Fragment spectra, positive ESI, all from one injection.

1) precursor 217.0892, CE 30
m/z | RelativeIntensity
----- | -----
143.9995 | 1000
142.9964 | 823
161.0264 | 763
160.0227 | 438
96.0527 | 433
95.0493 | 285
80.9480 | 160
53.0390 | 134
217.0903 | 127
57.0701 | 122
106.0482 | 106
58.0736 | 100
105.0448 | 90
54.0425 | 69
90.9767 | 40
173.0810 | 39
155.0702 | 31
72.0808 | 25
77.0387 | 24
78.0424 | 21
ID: Mass differences fit C4H8 to 161.0264. By mass alone: 95.0493 C6H7O+, 57.0701 C4H9+, 53.0390 C4H5+. tR 13.8 min.

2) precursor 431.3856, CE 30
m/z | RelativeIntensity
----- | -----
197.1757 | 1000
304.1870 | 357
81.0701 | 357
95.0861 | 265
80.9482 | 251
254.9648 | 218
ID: Tentative composition C24H51N2O4+. This scan alone may not settle the call. tR 13.9 min.

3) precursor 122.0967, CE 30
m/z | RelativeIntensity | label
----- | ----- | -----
122.0967 | 1000 | precursor
79.0543 | 6 | C6H7+ loss of C2H5N
107.0732 | 5 | C7H9N+•
ID: Ion C8H12N+, likely [M+H]+ of C8H11N; structure open. This scan alone may not settle the call. (p = 0.71). tR 13.9 min.
Possible structures for C8H11N [M+H]+ (probability): 2,4,6-Trimethylpyridine, Cc1cc(C)nc(C)c1 (37%); 2,6-Xylidine, Cc1cccc(C)c1N (6%); not listed (57%)

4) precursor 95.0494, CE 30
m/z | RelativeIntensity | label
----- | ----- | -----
95.0493 | 1000 | precursor
67.0546 | 88 | C5H7+ loss of CO
53.0388 | 67 | C4H5+ loss of C2H2O
ID: Ion C6H7O+, likely [M+H]+ of C6H6O; structure open. (p = 0.86). tR 13.9 min.
Possible structures for C6H6O [M+H]+ (probability): Phenol, Oc1ccccc1 (41%); bicyclo[2.2.0]hex-5-en-2-one, O=C1CC2C=CC12 (4%); not listed (55%)

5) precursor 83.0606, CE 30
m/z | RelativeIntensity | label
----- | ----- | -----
83.0606 | 1000 | precursor
56.0499 | 23 | C3H6N+ loss of HCN
55.0546 | 8 | 
80.0471 | 5 | 
ID: Ion C4H7N2+, likely [M+H]+ of C4H6N2; structure open. (p = 0.81). tR 13.9 min.
Possible structures for C4H6N2 [M+H]+ (probability): Fomepizole, Cc1cn[nH]c1 (33%); 1-Methylimidazole, Cn1ccnc1 (7%); 2-Methylimidazole, Cc1ncc[nH]1 (6%); not listed (54%)

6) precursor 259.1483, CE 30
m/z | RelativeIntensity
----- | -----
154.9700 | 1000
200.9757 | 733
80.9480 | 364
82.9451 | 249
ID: Reads as inorganic or metal-containing ion. (p = 0.80). tR 13.9 min.

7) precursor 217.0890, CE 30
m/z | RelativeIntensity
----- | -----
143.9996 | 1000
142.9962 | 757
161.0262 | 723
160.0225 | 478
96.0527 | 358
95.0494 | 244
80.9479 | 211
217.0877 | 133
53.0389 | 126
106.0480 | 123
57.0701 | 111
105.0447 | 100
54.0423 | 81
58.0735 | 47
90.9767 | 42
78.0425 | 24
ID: Mass differences fit C4H8 to 161.0262. By mass alone: 95.0494 C6H7O+, 57.0701 C4H9+, 53.0389 C4H5+. tR 13.9 min.

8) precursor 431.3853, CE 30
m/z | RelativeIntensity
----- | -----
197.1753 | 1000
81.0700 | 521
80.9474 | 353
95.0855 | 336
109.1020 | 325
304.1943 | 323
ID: Tentative composition C24H51N2O4+. This scan alone may not settle the call. Much of the strong signal is not assigned to this ion. tR 13.9 min.

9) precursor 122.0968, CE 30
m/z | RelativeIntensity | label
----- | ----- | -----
122.0968 | 1000 | precursor
79.0545 | 15 | C6H7+ loss of C2H5N
81.0699 | 5 | C6H9+ loss of C2H3N
ID: Composition C8H12N+; not identified further. This scan alone may not settle the call. (p = 0.98). tR 13.9 min.

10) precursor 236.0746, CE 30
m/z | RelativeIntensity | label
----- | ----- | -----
219.0484 | 1000 | C12H11O2S+ loss of NH3
141.0013 | 199 | C6H5O2S+ loss of C6H9N
118.9484 | 63 | 
115.1207 | 59 | 
135.0607 | 54 | 
ID: Tentative composition C12H14NO2S+. (p = 0.88). tR 13.9 min.

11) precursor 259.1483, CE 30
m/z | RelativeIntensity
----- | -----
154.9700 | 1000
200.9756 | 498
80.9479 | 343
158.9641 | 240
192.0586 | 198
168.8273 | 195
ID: Reads as inorganic or metal-containing ion. (p = 0.80). tR 13.9 min.

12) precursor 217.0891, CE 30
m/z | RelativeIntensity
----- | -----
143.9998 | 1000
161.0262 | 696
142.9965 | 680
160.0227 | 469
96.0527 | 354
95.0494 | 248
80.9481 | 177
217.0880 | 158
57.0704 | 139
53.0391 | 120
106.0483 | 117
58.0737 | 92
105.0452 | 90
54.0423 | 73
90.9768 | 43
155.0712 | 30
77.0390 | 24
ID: Mass differences fit C4H8 to 161.0262. By mass alone: 95.0494 C6H7O+, 57.0704 C4H9+, 53.0391 C4H5+. tR 13.9 min.

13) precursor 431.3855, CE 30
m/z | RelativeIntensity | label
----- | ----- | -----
67.0545 | 1000 | C5H7+
233.1665 | 897 | 
81.0701 | 897 | C6H9+
97.1021 | 837 | C7H13+
404.3502 | 807 | 
ID: Tentative composition C24H51N2O4+. This scan alone may not settle the call. (p = 0.69). tR 14.0 min.

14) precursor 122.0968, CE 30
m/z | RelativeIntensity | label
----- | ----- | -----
122.0968 | 1000 | precursor
79.0544 | 14 | C6H7+ loss of C2H5N
81.0701 | 6 | C6H9+ loss of C2H3N
ID: Composition C8H12N+; not identified further. This scan alone may not settle the call. (p = 0.98). tR 14.0 min.

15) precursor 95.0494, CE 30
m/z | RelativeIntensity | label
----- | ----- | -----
95.0495 | 1000 | precursor
67.0546 | 135 | C5H7+ loss of CO
53.0390 | 86 | C4H5+ loss of C2H2O
ID: Ion C6H7O+, likely [M+H]+ of C6H6O; structure open. (p = 0.86). tR 14.0 min.
Possible structures for C6H6O [M+H]+ (probability): Phenol, Oc1ccccc1 (41%); bicyclo[2.2.0]hex-5-en-2-one, O=C1CC2C=CC12 (4%); not listed (55%)

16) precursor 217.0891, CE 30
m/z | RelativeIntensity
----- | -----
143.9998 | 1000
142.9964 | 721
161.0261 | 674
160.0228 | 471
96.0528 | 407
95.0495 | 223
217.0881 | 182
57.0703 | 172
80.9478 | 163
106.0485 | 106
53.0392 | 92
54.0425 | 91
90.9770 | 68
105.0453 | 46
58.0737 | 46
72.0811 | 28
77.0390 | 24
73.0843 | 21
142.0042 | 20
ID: Probably not a sample metabolite as such: magnesium adduct ion, MgC4H16N3O4Na+. (p = 0.55). tR 14.0 min.

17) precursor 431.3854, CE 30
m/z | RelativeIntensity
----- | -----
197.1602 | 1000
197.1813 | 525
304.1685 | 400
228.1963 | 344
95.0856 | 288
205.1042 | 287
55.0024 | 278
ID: Tentative composition C24H51N2O4+. This scan alone may not settle the call. Much of the strong signal is not assigned to this ion. tR 14.0 min.

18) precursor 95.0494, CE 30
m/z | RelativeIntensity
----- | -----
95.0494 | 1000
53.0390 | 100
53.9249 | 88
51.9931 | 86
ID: Tentative composition C6H7O+. tR 14.0 min.

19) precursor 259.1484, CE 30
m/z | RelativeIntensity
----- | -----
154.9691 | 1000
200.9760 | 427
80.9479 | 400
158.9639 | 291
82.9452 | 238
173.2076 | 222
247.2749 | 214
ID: Reads as inorganic or metal-containing ion. (p = 0.80). tR 14.0 min.

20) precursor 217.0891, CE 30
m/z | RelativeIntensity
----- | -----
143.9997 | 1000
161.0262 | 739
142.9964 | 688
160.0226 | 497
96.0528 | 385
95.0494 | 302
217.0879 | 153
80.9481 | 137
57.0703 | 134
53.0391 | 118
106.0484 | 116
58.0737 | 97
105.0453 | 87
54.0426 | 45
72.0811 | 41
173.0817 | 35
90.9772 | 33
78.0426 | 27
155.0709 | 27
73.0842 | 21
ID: Mass differences fit C4H8 to 161.0262. By mass alone: 95.0494 C6H7O+, 57.0703 C4H9+, 53.0391 C4H5+. tR 14.1 min.

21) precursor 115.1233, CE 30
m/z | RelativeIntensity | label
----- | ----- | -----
72.0810 | 1000 | C4H10N+ loss of C2H5N
55.0547 | 112 | C4H7+ loss of C2H8N2
74.0884 | 105 | 
98.0969 | 98 | C6H12N+ loss of NH3
ID: Ion C6H15N2+, likely [M+H]+ of C6H14N2; structure open. (p = 0.73). tR 14.1 min.

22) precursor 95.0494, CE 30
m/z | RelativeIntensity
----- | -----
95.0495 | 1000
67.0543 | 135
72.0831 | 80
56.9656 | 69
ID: Tentative composition C6H7O+. tR 14.1 min.

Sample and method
Species: Homo sapiens
Mass spectrometer: Thermo Q Exactive Plus Orbitrap
Material: jejunum lumen supernatant
Time: time point 4
Method: HILIC, positive mode
This injection: factor: Time point 4
Data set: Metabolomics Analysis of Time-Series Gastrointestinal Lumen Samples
